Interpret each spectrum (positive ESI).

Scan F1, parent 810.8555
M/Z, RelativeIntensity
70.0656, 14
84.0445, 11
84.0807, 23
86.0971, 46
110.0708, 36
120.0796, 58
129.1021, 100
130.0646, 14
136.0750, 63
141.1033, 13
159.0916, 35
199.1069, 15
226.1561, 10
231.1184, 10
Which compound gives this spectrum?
Small ions: 130.0646 C9H8N+, 110.0708 C5H8N3+, 86.0971 C5H12N+, 84.0807 C5H10N+, 84.0445 C4H6NO+, 70.0656 C4H8N+. Possible markers: 110.0708 (histidine immonium), 86.0971 (leucine or isoleucine immonium), 84.0807 (lysine or pipecolate immonium). Formula: undetermined. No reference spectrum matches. Retention time: 4.4 min.

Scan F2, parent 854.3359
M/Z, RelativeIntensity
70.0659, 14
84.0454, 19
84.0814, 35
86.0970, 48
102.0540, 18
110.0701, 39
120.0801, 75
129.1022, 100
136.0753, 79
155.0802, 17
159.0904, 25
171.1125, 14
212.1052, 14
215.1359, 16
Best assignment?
Small ions: 86.0970 C5H12N+, 84.0814 C5H10N+, 70.0659 C4H8N+. Possible markers: 86.0970 (leucine or isoleucine immonium), 84.0814 (lysine or pipecolate immonium). Formula: undetermined. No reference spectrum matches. Retention time: 4.4 min.

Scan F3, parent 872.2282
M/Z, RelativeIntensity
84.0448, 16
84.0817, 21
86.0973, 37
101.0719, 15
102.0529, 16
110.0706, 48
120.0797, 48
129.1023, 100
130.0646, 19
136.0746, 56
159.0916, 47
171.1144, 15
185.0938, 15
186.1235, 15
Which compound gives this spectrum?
Small ions: 130.0646 C9H8N+, 110.0706 C5H8N3+, 84.0448 C4H6NO+. Possible markers: 130.0646 (indole methylene), 110.0706 (histidine immonium), 84.0448 (glutamate or glutamine fragment). Formula: undetermined. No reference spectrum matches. Retention time: 4.4 min.

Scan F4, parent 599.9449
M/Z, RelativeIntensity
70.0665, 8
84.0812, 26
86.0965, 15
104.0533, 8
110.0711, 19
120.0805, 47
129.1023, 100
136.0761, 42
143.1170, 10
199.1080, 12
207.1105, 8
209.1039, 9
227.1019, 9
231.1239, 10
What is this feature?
Small ions: 110.0711 C5H8N3+, 86.0965 C5H12N+, 84.0812 C5H10N+. Possible markers: 110.0711 (histidine immonium), 86.0965 (leucine or isoleucine immonium), 84.0812 (lysine or pipecolate immonium). Formula: undetermined. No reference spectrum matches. Retention time: 4.4 min.

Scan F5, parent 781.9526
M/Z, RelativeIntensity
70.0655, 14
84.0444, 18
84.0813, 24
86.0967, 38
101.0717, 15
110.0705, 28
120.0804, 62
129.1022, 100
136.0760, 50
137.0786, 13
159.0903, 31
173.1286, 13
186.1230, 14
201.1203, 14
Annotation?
Small ions: 110.0705 C5H8N3+, 86.0967 C5H12N+, 84.0813 C5H10N+, 84.0444 C4H6NO+, 70.0655 C4H8N+. Possible markers: 110.0705 (histidine immonium), 86.0967 (leucine or isoleucine immonium), 84.0813 (lysine or pipecolate immonium). Formula: undetermined. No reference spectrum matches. Retention time: 4.4 min.

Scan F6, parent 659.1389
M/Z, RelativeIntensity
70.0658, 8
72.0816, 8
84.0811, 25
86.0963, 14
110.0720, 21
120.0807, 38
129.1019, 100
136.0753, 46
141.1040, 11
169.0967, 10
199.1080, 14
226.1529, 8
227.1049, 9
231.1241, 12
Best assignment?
Small ions: 86.0963 C5H12N+, 84.0811 C5H10N+, 70.0658 C4H8N+. Possible markers: 84.0811 (lysine or pipecolate immonium). Formula: undetermined. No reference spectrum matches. Retention time: 4.4 min.

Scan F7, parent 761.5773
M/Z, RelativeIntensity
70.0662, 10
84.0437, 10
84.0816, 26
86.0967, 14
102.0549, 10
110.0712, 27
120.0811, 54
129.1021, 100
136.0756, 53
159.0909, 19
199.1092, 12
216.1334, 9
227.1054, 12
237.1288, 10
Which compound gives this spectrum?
Small ions: 110.0712 C5H8N3+, 102.0549 C4H8NO2+, 86.0967 C5H12N+, 84.0437 C4H6NO+. Possible markers: 110.0712 (histidine immonium). Formula: undetermined. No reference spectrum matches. Retention time: 4.4 min.

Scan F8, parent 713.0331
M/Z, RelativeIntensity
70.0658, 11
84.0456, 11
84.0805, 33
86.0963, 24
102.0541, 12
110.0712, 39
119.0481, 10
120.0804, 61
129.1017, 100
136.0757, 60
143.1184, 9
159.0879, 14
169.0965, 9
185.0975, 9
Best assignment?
Small ions: 143.1184 C7H15N2O+, 110.0712 C5H8N3+, 102.0541 C4H8NO2+, 86.0963 C5H12N+, 84.0805 C5H10N+, 70.0658 C4H8N+. Possible markers: 110.0712 (histidine immonium), 86.0963 (leucine or isoleucine immonium), 84.0805 (lysine or pipecolate immonium). Formula: undetermined. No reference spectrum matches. Retention time: 4.4 min.

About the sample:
Species: Homo sapiens
Acquired on: impact
Material: intestinal biopsy
Clinical group: inflammatory bowel disease
Tags: IBD, Biopsy, GNPS, metabolomics
Accession: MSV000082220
